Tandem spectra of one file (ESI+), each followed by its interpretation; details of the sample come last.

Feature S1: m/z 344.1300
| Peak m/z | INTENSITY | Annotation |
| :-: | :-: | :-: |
| 166.059 | 0.08 |  |
| 165.055 | 0.81 | C9H9O3+ (C6H13NO5 lost) |
| 148.048 | 0.21 |  |
| 147.044 | 1.00 | C9H7O2+ (C6H15NO6 lost) |
| 145.050 | 0.08 | C6H9O4+ (C9H13NO4 lost) |
| 124.047 | 0.12 |  |
| 123.044 | 0.63 | C7H7O2+ |
| 121.065 | 0.07 | C8H9O+ |
| 103.054 | 0.17 | C8H7+ |
| 85.028 | 0.15 | C4H5O2+ |
C15H22NO8+; most likely C15H18O8 as [M+NH4]+. No structure assigned. This scan alone may not settle the call. Estimated probability 0.72. Eluted at 149 s.
Chance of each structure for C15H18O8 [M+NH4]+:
- Coumaroyl Hexoside, O=C(C=Cc1ccc(O)cc1)OC1OC(CO)C(O)C(O)C1O 0.04
- O=C(O)C=Cc1ccccc1OC1OC(CO)C(O)C(O)C1O 0.03
- O=C(C=Cc1ccccc1O)OC1OC(CO)C(O)C(O)C1O 0.03
- none of these 0.90

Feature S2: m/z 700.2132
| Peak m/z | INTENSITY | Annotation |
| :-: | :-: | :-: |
| 341.104 | 0.21 |  |
| 323.092 | 0.08 | C19H15O5+ |
| 305.124 | 0.08 | C13H21O8+ |
| 195.065 | 0.36 | C10H11O4+ |
| 177.054 | 0.30 | C10H9O3+ |
| 165.055 | 0.21 | C9H9O3+ |
| 163.034 | 0.09 |  |
| 149.054 | 0.08 |  |
| 148.046 | 0.12 |  |
| 147.043 | 1.00 | C9H7O2+ |
Best ion formula, uncertain: C34H38NO15+. Estimated probability 0.78. Eluted at 280 s.

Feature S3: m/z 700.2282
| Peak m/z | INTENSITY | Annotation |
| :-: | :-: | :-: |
| 341.102 | 0.17 | C19H17O6+ |
| 323.088 | 0.16 |  |
| 305.084 | 0.11 |  |
| 195.066 | 0.51 | C10H11O4+ |
| 177.052 | 0.26 |  |
| 167.075 | 0.08 |  |
| 165.056 | 0.13 | C9H9O3+ |
| 163.041 | 0.10 |  |
| 148.051 | 0.08 |  |
| 147.045 | 1.00 | C9H7O2+ |
C34H38NO15+; most likely C34H34O15 as [M+NH4]+. No structure assigned. Estimated probability 0.76. Eluted at 281 s.
Chance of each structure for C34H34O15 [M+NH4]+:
- O=C(C=Cc1ccc(O)cc1)OCC1=CCC2C(C(=O)O)=COC(OC3OC(COC(=O)C=Cc4ccc(O)c(O)c4)C(O)C(O)C3O)C12 (in silico) 0.07
- C=C1C(OC(=O)C=Cc2ccc(O)cc2)CC2C(C(=O)O)=COC(OC3OC(COC(=O)C=Cc4ccc(O)c(O)c4)C(O)C(O)C3O)C12 (in silico) 0.04
- none of these 0.89

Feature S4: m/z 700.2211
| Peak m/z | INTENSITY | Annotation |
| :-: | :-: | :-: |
| 359.103 | 0.08 | C26H15O2+ |
| 341.107 | 0.17 | C12H21O11+ |
| 305.076 | 0.09 |  |
| 213.072 | 0.07 | C17H9+ |
| 195.066 | 0.46 | C10H11O4+ |
| 177.057 | 0.25 |  |
| 165.057 | 0.14 |  |
| 149.054 | 0.07 |  |
| 148.049 | 0.11 |  |
| 147.044 | 1.00 | C9H7O2+ |
Best ion formula, uncertain: C34H38NO15+. Estimated probability 0.78. Eluted at 347 s.

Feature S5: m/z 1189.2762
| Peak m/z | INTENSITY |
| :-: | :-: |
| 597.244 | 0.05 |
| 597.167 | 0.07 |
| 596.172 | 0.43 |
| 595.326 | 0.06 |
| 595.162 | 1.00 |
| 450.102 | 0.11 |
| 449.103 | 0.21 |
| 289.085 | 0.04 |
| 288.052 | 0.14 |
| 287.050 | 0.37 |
Ion formula C60H53O26+; adduct and structure open. This ion alone may not settle the call. Some main peaks are unassigned, so the spectrum may be mixed. Eluted at 373 s.

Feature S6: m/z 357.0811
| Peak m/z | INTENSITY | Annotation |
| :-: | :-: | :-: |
| 293.083 | 0.10 |  |
| 265.086 | 0.10 |  |
| 225.088 | 0.10 |  |
| 177.053 | 0.46 | C10H9O3+ (C5H8O7 lost) |
| 175.035 | 0.39 |  |
| 164.046 | 0.16 |  |
| 163.039 | 1.00 | C9H7O3+ (C6H10O7 lost) |
| 159.044 | 0.13 | C10H7O2+ (C5H10O8 lost) |
| 149.059 | 0.20 | C9H9O2+ |
| 123.045 | 0.14 | C7H7O2+ |
Best ion formula, uncertain: C15H17O10+. Estimated probability 0.59. Eluted at 386 s.
Chance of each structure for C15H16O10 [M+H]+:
- Caffeoyl C1-glucuronide, O=C(C=Cc1ccc(O)c(O)c1)OC1OC(C(=O)O)C(O)C(O)C1O 0.14
- none of these 0.86

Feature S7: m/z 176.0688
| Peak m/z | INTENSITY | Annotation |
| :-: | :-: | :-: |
| 159.043 | 0.19 | C10H7O2+ (NH3 lost) |
| 133.063 | 0.21 | C9H9O+ (HNCO lost) |
| 131.050 | 0.57 | C9H7O+ (CH3NO lost) |
| 121.064 | 0.29 | C8H9O+ (C2HNO lost) |
| 105.069 | 0.48 | C8H9+ (C2HNO2 lost) |
| 103.055 | 0.74 | C8H7+ (C2H3NO2 lost) |
| 93.070 | 0.35 | C7H9+ (C3HNO2 lost) |
| 91.055 | 0.48 | C7H7+ (C3H3NO2 lost) |
| 79.053 | 0.28 | C6H7+ (C4H3NO2 lost) |
| 77.038 | 1.00 | C6H5+ (C4H5NO2 lost) |
Best ion formula, uncertain: C10H10NO2+. Estimated probability 0.81. Eluted at 436 s.

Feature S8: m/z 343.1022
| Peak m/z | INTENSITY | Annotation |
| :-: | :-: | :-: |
| 195.066 | 0.08 | C10H11O4+ (C5H8O5 lost) |
| 177.055 | 0.76 | C10H9O3+ (C5H10O6 lost) |
| 159.041 | 0.10 |  |
| 150.064 | 0.10 |  |
| 149.060 | 1.00 | C9H9O2+ (C6H10O7 lost) |
| 131.049 | 0.46 | C9H7O+ |
| 121.065 | 0.59 | C8H9O+ |
| 103.056 | 0.07 |  |
| 93.071 | 0.11 | C7H9+ |
| 91.052 | 0.11 |  |
Best ion formula, uncertain: C15H19O9+. Estimated probability 0.57. Eluted at 537 s.

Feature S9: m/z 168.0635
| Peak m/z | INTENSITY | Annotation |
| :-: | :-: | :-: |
| 153.056 | 0.23 |  |
| 126.063 | 0.06 |  |
| 125.060 | 1.00 | C7H9O2+ (HNCO lost) |
| 110.036 | 0.36 |  |
| 95.049 | 0.11 | C6H7O+ (C2H3NO2 lost) |
| 93.033 | 0.14 | C6H5O+ (C2H5NO2 lost) |
| 82.041 | 0.06 |  |
| 77.038 | 0.05 | C6H5+ (C2H5NO3 lost) |
| 68.997 | 0.06 | C3HO2+ (C5H9NO lost) |
| 65.039 | 0.13 | C5H5+ (C3H5NO3 lost) |
Best ion formula, uncertain: C8H10NO3+. Estimated probability 0.58. Eluted at 734 s.

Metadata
Species: Eremophila magnifica
Acquired on: micrOTOF-Q II
Setting: eremean
Phylogenetic clade: h
Material: leaf extract
Data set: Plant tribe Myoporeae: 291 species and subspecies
